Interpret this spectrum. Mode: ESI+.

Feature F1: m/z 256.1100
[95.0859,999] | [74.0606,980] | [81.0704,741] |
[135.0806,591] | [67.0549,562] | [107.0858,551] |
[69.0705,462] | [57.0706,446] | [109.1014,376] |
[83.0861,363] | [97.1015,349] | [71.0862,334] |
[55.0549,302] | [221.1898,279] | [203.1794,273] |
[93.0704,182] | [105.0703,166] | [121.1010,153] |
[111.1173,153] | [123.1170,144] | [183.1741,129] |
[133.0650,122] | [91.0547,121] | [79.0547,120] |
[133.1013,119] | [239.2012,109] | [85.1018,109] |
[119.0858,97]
Tentative composition C13H19ClNO2+. This spectrum alone may not be enough to confirm it. Confidence 0.51. It comes off at 342 s.
Peak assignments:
- 135.0806 C9H11O+ (loss of C4H8ClNO)
- 133.1013 C10H13+ (loss of C3H6ClNO2)
- 133.0650 C9H9O+ (loss of C4H10ClNO)
- 123.1170 C9H15+ (loss of C4H4ClNO2)
- 121.1010 C9H13+ (loss of C4H6ClNO2)
- 119.0858 C9H11+ (loss of C4H8ClNO2)
- 111.1173 C8H15+ (loss of C5H4ClNO2)
- 109.1014 C8H13+ (loss of C5H6ClNO2)
- 107.0858 C8H11+ (loss of C5H8ClNO2)
- 105.0703 C8H9+ (loss of C5H10ClNO2)
- 97.1015 C7H13+ (loss of C6H6ClNO2)
- 95.0859 C7H11+ (loss of C6H8ClNO2)
- 93.0704 C7H9+ (loss of C6H10ClNO2)
- 91.0547 C7H7+ (loss of C6H12ClNO2)
- 85.1018 C6H13+ (loss of C7H6ClNO2)
- 83.0861 C6H11+ (loss of C7H8ClNO2)
- 81.0704 C6H9+ (loss of C7H10ClNO2)
- 79.0547 C6H7+ (loss of C7H12ClNO2)
- 74.0606 C3H8NO+ (loss of C10H11ClO)
- 71.0862 C5H11+ (loss of C8H8ClNO2)
- 69.0705 C5H9+ (loss of C8H10ClNO2)
- 67.0549 C5H7+ (loss of C8H12ClNO2)
- 57.0706 C4H9+ (loss of C9H10ClNO2)
- 55.0549 C4H7+

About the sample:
Source given for the study: chemicals
Acquired on: Q Exactive Plus
Preparation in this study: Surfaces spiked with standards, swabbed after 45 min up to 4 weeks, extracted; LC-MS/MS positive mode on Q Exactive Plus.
Dose: 1 uM
Setting: Bench surface
Material: phenylacetyl L-glutamine
Time: 10080 min
Title: Swabbing Project Massive Documents data
MassIVE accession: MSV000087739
